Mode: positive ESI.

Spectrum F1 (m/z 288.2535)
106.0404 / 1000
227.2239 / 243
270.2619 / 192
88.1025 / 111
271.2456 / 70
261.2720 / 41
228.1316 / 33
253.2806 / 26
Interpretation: Composition C16H34NO3+; not identified further. This scan alone may not settle the call. Retention 528 s.

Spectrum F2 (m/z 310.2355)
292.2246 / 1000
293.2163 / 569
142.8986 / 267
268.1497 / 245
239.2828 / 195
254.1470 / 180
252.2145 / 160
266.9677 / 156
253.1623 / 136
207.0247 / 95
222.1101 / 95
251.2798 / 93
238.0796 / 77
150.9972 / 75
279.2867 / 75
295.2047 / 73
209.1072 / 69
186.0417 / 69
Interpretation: Ion formula probably C16H33NNaO3+. Another ion of the same compound would help confirm this. Some main peaks are unassigned, so the spectrum may be mixed. Retention 605 s.

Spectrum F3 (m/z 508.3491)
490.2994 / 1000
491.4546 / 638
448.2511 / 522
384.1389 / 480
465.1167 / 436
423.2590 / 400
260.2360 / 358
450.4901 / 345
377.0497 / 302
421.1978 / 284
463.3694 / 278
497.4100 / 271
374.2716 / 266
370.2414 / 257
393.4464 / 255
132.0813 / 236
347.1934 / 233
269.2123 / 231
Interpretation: Fragments with one fitting formula: 132.0813 C9H10N+. Retention 639 s.

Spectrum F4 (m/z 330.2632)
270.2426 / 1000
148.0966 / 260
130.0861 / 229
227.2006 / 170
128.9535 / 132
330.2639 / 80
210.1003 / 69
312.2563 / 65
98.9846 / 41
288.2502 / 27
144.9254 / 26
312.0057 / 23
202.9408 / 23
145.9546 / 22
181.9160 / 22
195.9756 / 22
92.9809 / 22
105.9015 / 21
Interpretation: Tentative formulas, best first: C18H36NO4+ 0.88. Top candidate: [M+H]+ of C18H35NO4. If C18H36NO4+: assigned ions: 270.2426 C16H32NO2+, 227.2006 C14H27O2+, 148.0966 C6H14NO3+, 130.0861 C6H12NO2+. Losses from the precursor: C2H4O2 to 270.2426. Retention 727 s.

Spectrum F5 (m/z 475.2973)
363.1717 / 1000 C20H28O4P+
307.1097 / 358 C16H20O4P+
128.9537 / 138
419.2350 / 100 C24H36O4P+
376.2585 / 77
428.0247 / 55
101.9603 / 51
319.7003 / 48
111.9234 / 47
220.2464 / 45
164.1893 / 44
384.6815 / 42
Interpretation: Ion formula probably C28H44O4P+. The call may need more than this one scan. Retention 749 s.
Ranked candidates for C28H43O4P [M+H]+: bis(2,4-ditert-butylphenyl) hydrogen phosphate, CC(C)(C)c1ccc(OP(=O)(O)Oc2ccc(C(C)(C)C)cc2C(C)(C)C)c(C(C)(C)C)c1 0.22 | bis(3,5-ditert-butyl-4-hydroxyphenyl)phosphinic acid, CC(C)(C)c1cc(P(=O)(O)c2cc(C(C)(C)C)c(O)c(C(C)(C)C)c2)cc(C(C)(C)C)c1O 0.04 | CC(C)(C)c1cc(-c2cc(C(C)(C)C)cc(C(C)(C)C)c2OP(O)O)c(O)c(C(C)(C)C)c1 0.03 | bis(3,5-ditert-butylphenyl) hydrogen phosphate, CC(C)(C)c1cc(OP(=O)(O)Oc2cc(C(C)(C)C)cc(C(C)(C)C)c2)cc(C(C)(C)C)c1 0.03 | none of these 0.68

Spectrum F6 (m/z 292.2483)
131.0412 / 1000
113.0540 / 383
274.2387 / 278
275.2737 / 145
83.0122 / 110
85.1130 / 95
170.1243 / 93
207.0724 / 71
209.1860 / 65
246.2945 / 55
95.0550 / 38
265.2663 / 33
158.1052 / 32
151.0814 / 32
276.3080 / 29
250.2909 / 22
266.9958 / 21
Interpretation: Losses from the precursor: H2O to 274.2387. Fragments with one fitting formula: 83.0122 C4H3O2+. Retention 762 s.

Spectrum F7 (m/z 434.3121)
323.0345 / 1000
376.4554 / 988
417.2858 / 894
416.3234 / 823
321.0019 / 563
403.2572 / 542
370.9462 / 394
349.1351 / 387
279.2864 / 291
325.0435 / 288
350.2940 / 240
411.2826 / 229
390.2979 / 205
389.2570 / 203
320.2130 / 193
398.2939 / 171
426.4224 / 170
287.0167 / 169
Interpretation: Losses from the precursor: NH3 to 417.2858. Retention 764 s.

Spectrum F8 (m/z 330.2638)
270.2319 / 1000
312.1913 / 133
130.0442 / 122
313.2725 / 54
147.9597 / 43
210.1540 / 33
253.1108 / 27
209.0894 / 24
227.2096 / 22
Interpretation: Ion formula probably C18H36NO4+. Some main peaks are unassigned, so the spectrum may be mixed. Retention 792 s.

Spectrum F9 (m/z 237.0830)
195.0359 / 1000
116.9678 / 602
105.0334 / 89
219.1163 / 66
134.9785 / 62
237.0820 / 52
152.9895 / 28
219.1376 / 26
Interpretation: Reads as calcium adduct ion (CaC8H21O3S+). Retention 802 s.

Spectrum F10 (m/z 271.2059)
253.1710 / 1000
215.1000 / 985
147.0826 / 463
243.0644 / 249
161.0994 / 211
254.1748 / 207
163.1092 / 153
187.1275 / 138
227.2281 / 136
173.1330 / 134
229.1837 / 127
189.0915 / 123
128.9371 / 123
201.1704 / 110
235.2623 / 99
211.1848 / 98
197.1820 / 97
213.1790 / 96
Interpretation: Composition C19H27O+; not identified further. This scan alone may not settle the call. Some main peaks are unassigned, so the spectrum may be mixed. Retention 857 s.

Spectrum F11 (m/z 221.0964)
221.0962 / 1000 C16H13O+ (precursor)
193.1011 / 75 C15H13+
178.0776 / 16 C14H10+•
203.0852 / 13 C16H11+
165.0906 / 12
160.9268 / 12
165.1106 / 10
115.0539 / 9 C9H7+
203.1448 / 7
179.1057 / 6
193.1220 / 6
175.1113 / 6
151.0749 / 5
146.8945 / 5
147.0801 / 5
Interpretation: Ion formula probably C16H13O+. Retention 868 s.

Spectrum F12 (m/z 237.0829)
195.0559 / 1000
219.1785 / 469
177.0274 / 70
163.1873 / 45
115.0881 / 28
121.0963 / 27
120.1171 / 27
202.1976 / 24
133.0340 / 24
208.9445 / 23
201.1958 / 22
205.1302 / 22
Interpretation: Reads as calcium adduct ion (CaC8H21O3S+). This scan alone may not settle the call. Retention 885 s.

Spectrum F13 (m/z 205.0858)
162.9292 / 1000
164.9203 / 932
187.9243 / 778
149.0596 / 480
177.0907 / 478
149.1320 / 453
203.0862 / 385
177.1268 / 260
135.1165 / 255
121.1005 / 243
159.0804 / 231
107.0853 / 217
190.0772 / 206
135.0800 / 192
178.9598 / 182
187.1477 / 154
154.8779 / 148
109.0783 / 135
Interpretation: Ion formula probably C12H13O3+. The call may need more than this one scan. Retention 899 s.

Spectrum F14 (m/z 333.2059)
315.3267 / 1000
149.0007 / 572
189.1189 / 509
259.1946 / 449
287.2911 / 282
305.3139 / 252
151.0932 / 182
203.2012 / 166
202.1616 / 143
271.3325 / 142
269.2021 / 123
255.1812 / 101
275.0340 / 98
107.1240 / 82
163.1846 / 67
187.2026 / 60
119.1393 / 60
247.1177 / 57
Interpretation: Composition C20H29O4+; not identified further. This scan alone may not settle the call. Some main peaks are unassigned, so the spectrum may be mixed. Retention 902 s.

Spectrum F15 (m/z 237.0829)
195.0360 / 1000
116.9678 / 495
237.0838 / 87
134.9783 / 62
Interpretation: Reads as calcium adduct ion (CaC8H21O3S+). Retention 946 s.

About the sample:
Organism or sample type: Homo sapiens
MS platform: LTQ Orbitrap Velos
Material: primary lung fibroblasts
Method: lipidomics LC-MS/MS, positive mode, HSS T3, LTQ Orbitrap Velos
Treatment: mock infection (no virus)
Time: 24 h
Title: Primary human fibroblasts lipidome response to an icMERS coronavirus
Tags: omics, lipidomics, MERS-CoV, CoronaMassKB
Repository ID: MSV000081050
